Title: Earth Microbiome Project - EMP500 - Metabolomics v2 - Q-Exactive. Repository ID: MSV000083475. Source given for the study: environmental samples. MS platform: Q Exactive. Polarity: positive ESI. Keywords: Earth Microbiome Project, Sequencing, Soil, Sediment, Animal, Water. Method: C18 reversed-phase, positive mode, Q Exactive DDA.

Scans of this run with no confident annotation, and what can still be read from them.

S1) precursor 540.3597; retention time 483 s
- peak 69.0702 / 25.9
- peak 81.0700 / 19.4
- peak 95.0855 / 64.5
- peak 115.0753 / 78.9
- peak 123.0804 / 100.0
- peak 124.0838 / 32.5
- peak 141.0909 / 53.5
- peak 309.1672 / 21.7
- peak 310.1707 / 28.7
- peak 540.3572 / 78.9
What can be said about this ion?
Small ions: 141.0909 C8H13O2+, 123.0804 C8H11O+, 115.0753 C6H11O2+, 95.0855 C7H11+, 81.0700 C6H9+, 69.0702 C5H9+.

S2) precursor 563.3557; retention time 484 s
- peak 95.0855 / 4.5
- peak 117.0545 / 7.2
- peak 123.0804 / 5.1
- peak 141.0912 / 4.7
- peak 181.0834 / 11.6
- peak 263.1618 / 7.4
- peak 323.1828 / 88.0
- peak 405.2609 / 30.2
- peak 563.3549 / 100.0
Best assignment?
Ranked ion formulas (unconfirmed): C30H52NaO8+, score 0.25. Small ions: 141.0912 C8H13O2+, 123.0804 C8H11O+, 117.0545 C5H9O3+, 95.0855 C7H11+.

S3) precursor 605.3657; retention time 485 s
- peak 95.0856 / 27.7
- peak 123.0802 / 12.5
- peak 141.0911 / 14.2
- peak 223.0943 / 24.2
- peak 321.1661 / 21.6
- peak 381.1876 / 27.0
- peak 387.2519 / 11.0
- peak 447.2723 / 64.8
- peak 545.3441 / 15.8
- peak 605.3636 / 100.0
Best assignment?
Ranked ion formulas (unconfirmed): C32H54NaO9+, score 0.34. Mass differences fit C2H4O2 to 545.3441. Small ions: 141.0911 C8H13O2+, 123.0802 C8H11O+, 95.0856 C7H11+.

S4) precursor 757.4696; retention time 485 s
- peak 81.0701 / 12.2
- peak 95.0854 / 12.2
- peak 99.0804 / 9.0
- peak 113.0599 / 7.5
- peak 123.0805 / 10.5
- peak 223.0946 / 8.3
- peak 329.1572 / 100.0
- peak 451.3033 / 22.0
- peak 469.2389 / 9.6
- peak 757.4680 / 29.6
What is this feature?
Small ions: 123.0805 C8H11O+, 113.0599 C6H9O2+, 99.0804 C6H11O+, 95.0854 C7H11+, 81.0701 C6H9+.

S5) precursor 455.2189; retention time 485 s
- peak 69.0702 / 25.5 = C5H9+
- peak 95.0855 / 47.1 = C7H11+
- peak 107.0856 / 28.1 = C8H11+
- peak 109.1012 / 40.9 = C8H13+
- peak 121.1012 / 34.0
- peak 203.1796 / 34.6 = C15H23+
- peak 343.0944 / 32.7 = C20H16NaO4+ loss of C8H16
- peak 371.1254 / 80.5 = C22H20NaO4+ loss of C6H12
- peak 386.1487 / 100.0 = C23H23NaO4+•
- peak 437.3392 / 31.2
What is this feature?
Tentative composition C28H32NaO4+. This ion alone may not settle the call. Estimated probability 0.77.

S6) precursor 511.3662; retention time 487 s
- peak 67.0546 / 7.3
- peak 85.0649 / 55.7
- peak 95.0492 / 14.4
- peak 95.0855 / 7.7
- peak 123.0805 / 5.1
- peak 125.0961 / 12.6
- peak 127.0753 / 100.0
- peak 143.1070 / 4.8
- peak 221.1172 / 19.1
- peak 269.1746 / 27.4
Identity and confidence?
Ranked ion formulas (unconfirmed): C26H55O7S+, score 0.41. Small ions: 127.0753 C7H11O2+, 125.0961 C8H13O+, 123.0805 C8H11O+, 95.0855 C7H11+, 95.0492 C6H7O+, 85.0649 C5H9O+, 67.0546 C5H7+.

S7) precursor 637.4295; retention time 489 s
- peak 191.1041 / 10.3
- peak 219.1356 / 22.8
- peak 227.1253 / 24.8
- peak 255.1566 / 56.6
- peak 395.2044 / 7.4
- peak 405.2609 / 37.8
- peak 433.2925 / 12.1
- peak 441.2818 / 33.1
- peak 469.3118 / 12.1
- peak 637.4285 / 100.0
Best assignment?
Ranked ion formulas (unconfirmed): C34H62NaO9+, score 0.09.

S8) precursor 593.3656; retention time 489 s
- peak 81.0700 / 11.4 = C6H9+
- peak 95.0855 / 18.4 = C7H11+
- peak 141.0911 / 11.7 = C8H13O2+
- peak 181.0829 / 10.0 = C8H14NaO3+
- peak 223.0940 / 23.1 = C10H16NaO4+
- peak 321.1670 / 25.0 = C16H26NaO5+
- peak 381.1880 / 26.4 = C18H30NaO7+
- peak 435.2718 / 52.2 = C23H40NaO6+ loss of C8H14O3
- peak 533.3441 / 11.2 = C29H50NaO7+ loss of C2H4O2
- peak 593.3650 / 100.0 = C31H54NaO9+ precursor
Best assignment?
Tentative composition C31H54NaO9+. Estimated probability 0.55.

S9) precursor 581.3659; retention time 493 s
- peak 81.0701 / 9.0 = C6H9+
- peak 95.0856 / 9.7 = C7H11+
- peak 123.0804 / 8.4 = C8H11O+
- peak 141.0909 / 7.6 = C8H13O2+
- peak 223.0942 / 17.6 = C10H16NaO4+
- peak 321.1674 / 19.8 = C16H26NaO5+
- peak 381.1888 / 21.2 = C18H30NaO7+
- peak 423.2719 / 50.7 = C22H40NaO6+ loss of C8H14O3
- peak 521.3439 / 8.3 = C28H50NaO7+ loss of C2H4O2
- peak 581.3660 / 100.0 = C30H54NaO9+ precursor
What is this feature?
Tentative composition C30H54NaO9+. Estimated probability 0.57.

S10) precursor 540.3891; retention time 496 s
- peak 81.0699 / 16.7 = C6H9+
- peak 95.0855 / 73.6 = C7H11+
- peak 97.0652 / 12.1 = C6H9O+
- peak 99.0805 / 18.3 = C6H11O+
- peak 123.0806 / 25.9 = C8H11O+
- peak 141.0908 / 100.0 = C8H13O2+
- peak 249.1119 / 14.4 = C14H17O4+
- peak 250.1164 / 10.8
- peak 280.0354 / 18.0
- peak 471.2107 / 12.3
Identity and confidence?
Tentative composition C30H54NO7+. Estimated probability 0.77.

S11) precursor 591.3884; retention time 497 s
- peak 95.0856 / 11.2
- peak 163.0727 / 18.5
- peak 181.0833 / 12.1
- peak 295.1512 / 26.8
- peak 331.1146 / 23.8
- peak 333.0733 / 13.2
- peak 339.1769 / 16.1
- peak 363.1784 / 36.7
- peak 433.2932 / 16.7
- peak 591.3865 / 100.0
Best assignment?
Small ions: 95.0856 C7H11+.

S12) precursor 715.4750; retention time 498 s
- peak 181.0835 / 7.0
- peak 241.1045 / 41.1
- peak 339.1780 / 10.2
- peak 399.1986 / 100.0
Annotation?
Ranked ion formulas (unconfirmed): C40H68NaO9+, score 0.60. If right, neutral C40H68O9, [M+Na]+. Assuming C40H68NaO9+: peaks explained: 399.1986 C18H32NaO8+, 339.1780 C16H28NaO6+, 241.1045 C10H18NaO5+, 181.0835 C8H14NaO3+.

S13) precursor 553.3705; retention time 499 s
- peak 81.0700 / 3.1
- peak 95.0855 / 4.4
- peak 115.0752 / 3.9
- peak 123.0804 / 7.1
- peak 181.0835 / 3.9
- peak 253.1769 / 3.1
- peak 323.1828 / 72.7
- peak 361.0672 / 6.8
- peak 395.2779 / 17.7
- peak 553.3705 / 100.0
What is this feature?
Small ions: 123.0804 C8H11O+, 115.0752 C6H11O2+, 95.0855 C7H11+.

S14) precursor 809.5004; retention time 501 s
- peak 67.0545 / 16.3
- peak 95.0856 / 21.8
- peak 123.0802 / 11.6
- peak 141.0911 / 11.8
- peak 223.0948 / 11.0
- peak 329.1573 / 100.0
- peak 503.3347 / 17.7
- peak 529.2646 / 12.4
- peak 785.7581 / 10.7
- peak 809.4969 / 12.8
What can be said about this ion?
Small ions: 141.0911 C8H13O2+, 123.0802 C8H11O+, 95.0856 C7H11+, 67.0545 C5H7+.

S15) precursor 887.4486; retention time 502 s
- peak 303.0627 / 4.6 = C17H12NaO4+
- peak 331.0933 / 11.2 = C19H16NaO4+
- peak 343.0943 / 22.7 = C20H16NaO4+
- peak 371.1250 / 56.2 = C22H20NaO4+
- peak 386.1488 / 100.0 = C23H23NaO4+•
- peak 387.1560 / 13.4 = C23H24NaO4+
- peak 455.2192 / 84.2 = C28H32NaO4+
What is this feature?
C56H64NaO8+; most likely C28H32O4 as [2M+Na]+. No structure assigned. Likely class: Benzene and substituted derivatives. This ion alone may not settle the call. Estimated probability 0.83.

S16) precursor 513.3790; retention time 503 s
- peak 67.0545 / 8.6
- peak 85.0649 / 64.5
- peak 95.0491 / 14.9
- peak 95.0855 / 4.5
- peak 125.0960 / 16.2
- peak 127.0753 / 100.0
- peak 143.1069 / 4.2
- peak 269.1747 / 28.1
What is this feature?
Ranked ion formulas (unconfirmed): C29H53O7+, score 0.89. If right, neutral C29H52O7, [M+H]+. Assuming C29H53O7+: main product ions: 269.1747 C15H25O4+, 143.1069 C8H15O2+, 127.0753 C7H11O2+, 125.0960 C8H13O+, 95.0855 C7H11+, 95.0491 C6H7O+, 85.0649 C5H9O+, 67.0545 C5H7+.

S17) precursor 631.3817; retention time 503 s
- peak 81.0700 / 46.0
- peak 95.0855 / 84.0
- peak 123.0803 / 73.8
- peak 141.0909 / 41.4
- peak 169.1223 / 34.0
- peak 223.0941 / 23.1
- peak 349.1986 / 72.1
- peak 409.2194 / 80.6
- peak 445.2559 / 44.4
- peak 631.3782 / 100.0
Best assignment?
Ranked ion formulas (unconfirmed): C34H56NaO9+, score 0.32. Small ions: 169.1223 C10H17O2+, 141.0909 C8H13O2+, 123.0803 C8H11O+, 95.0855 C7H11+, 81.0700 C6H9+.

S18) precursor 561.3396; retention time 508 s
- peak 81.0699 / 8.2 = C6H9+
- peak 95.0856 / 28.7 = C7H11+
- peak 123.0804 / 15.7 = C8H11O+
- peak 141.0909 / 25.1 = C8H13O2+
- peak 163.0728 / 30.1 = C8H12NaO2+
- peak 303.1556 / 5.9
- peak 363.1781 / 21.7 = C18H28NaO6+ loss of C12H22O2
- peak 421.2552 / 11.4 = C22H38NaO6+ loss of C8H12O2
- peak 501.3195 / 14.5 = C28H46NaO6+ loss of C2H4O2
- peak 561.3395 / 100.0 = C30H50NaO8+ precursor
What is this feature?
Tentative composition C30H50NaO8+. Estimated probability 0.75.

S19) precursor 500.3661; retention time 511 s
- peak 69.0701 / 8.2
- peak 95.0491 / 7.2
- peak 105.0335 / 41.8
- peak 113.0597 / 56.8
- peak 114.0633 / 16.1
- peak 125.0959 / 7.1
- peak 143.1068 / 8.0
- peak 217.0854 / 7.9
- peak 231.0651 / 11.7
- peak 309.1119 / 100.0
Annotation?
Small ions: 143.1068 C8H15O2+, 125.0959 C8H13O+, 113.0597 C6H9O2+, 95.0491 C6H7O+, 69.0701 C5H9+.

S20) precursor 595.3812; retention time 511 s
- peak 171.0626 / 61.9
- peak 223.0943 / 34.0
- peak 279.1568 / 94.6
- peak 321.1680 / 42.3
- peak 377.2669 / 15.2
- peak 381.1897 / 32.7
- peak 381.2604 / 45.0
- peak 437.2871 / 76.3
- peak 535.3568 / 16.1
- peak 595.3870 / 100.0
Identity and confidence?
Ranked ion formulas (unconfirmed): C31H56NaO9+, score 0.21.

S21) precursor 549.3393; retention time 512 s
- peak 81.0701 / 7.7 = C6H9+
- peak 95.0855 / 34.9 = C7H11+
- peak 123.0804 / 21.4 = C8H11O+
- peak 141.0910 / 28.8 = C8H13O2+
- peak 163.0729 / 34.2 = C8H12NaO2+
- peak 303.1572 / 7.4 = C16H24NaO4+
- peak 363.1779 / 18.3 = C18H28NaO6+ loss of C11H22O2
- peak 409.2559 / 17.4 = C21H38NaO6+ loss of C8H12O2
- peak 489.3193 / 11.1 = C27H46NaO6+ loss of C2H4O2
- peak 549.3395 / 100.0 = C29H50NaO8+ precursor
Which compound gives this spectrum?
Tentative composition C29H50NaO8+. Estimated probability 0.53.

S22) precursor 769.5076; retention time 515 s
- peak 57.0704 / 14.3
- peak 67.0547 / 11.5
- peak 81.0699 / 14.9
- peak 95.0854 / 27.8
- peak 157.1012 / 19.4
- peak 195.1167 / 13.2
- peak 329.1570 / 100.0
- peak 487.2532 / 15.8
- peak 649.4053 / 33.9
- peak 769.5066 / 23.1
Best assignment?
Small ions: 157.1012 C12H13+, 95.0854 C7H11+, 81.0699 C6H9+, 67.0547 C5H7+, 57.0704 C4H9+.

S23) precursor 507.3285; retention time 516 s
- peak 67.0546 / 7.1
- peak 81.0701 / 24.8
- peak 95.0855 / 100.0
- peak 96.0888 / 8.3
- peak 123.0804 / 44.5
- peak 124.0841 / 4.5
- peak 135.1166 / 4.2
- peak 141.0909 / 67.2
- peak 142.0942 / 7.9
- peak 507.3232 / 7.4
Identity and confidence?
Ranked ion formulas (unconfirmed): C27H48NaO7+, score 0.15; C24H47N2O9+, score 0.14. Small ions: 141.0909 C8H13O2+, 123.0804 C8H11O+, 95.0855 C7H11+, 81.0701 C6H9+, 67.0546 C5H7+.

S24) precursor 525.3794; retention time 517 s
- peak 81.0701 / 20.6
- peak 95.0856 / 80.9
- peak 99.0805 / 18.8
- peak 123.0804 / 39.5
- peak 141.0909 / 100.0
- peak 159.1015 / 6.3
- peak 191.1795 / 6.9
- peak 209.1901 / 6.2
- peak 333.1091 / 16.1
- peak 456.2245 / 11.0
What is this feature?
Ranked ion formulas (unconfirmed): C30H53O7+, score 0.37. Small ions: 159.1015 C8H15O3+, 141.0909 C8H13O2+, 123.0804 C8H11O+, 99.0805 C6H11O+, 95.0856 C7H11+, 81.0701 C6H9+.

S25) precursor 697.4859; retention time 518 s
- peak 81.0701 / 4.1 = C6H9+
- peak 95.0855 / 4.4 = C7H11+
- peak 237.1461 / 7.2 = C12H22NaO3+
- peak 251.1620 / 12.9 = C13H24NaO3+
- peak 255.1568 / 31.7 = C12H24NaO4+
- peak 339.1776 / 6.9 = C16H28NaO6+
- peak 465.3186 / 100.0 = C25H46NaO6+
- peak 469.3142 / 21.8 = C24H46NaO7+
- peak 697.4858 / 76.6 = C37H70NaO10+ precursor
Best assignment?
Tentative composition C37H70NaO10+. Estimated probability 0.55.

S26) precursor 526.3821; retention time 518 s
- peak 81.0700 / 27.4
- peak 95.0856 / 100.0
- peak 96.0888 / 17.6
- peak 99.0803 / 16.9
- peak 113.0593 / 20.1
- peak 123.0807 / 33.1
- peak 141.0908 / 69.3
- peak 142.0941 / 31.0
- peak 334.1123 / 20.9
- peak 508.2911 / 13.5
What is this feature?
Small ions: 141.0908 C8H13O2+, 123.0807 C8H11O+, 113.0593 C6H9O2+, 99.0803 C6H11O+, 95.0856 C7H11+, 81.0700 C6H9+.

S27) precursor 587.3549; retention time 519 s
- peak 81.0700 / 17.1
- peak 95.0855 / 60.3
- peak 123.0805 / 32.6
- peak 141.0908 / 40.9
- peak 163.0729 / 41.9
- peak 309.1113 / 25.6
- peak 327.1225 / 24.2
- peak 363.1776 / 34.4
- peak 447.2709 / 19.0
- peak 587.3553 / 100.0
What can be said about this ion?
Ranked ion formulas (unconfirmed): C32H52NaO8+, score 0.27. Small ions: 141.0908 C8H13O2+, 123.0805 C8H11O+, 95.0855 C7H11+, 81.0700 C6H9+.

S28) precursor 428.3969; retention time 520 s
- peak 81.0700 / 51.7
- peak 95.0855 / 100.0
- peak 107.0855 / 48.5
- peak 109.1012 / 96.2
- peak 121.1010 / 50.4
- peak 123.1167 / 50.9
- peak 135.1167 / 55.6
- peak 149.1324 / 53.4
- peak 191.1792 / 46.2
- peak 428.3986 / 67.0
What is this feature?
Tentative composition C30H51O+. The selected precursor is its M+1 isotope peak. Estimated probability 0.56.

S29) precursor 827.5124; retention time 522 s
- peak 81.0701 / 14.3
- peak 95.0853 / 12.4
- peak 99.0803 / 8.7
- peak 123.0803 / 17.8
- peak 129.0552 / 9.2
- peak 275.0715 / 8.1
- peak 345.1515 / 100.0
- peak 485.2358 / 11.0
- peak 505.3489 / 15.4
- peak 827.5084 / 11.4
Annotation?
Small ions: 123.0803 C8H11O+, 99.0803 C6H11O+, 95.0853 C7H11+, 81.0701 C6H9+.

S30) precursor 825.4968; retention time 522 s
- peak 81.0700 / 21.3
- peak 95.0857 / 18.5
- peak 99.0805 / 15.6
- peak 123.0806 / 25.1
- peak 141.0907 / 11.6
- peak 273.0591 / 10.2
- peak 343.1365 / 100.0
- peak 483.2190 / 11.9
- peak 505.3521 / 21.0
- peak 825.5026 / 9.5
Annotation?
Small ions: 141.0907 C8H13O2+, 123.0806 C8H11O+, 99.0805 C6H11O+, 95.0857 C7H11+, 81.0700 C6H9+.
